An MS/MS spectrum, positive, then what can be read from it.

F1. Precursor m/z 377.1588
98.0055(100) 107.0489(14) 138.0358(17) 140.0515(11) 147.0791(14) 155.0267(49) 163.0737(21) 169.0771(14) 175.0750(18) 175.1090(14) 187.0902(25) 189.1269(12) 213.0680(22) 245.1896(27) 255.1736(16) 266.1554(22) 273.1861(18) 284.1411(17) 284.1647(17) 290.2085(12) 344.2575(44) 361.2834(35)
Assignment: Formula: undetermined. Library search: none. Observed at 284 s.

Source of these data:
Species: Homo sapiens
Acquired on: maXis
Preparation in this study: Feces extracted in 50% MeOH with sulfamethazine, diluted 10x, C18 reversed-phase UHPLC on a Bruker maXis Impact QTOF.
Method: C18 RP-UHPLC, Bruker maXis Impact
Clinical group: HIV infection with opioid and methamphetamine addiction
Treatment: no buffer
Extract: 50% methanol
Material: feces
Title: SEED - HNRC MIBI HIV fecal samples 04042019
Tags: CMI, SEED, HIV, fecal, Human
MassIVE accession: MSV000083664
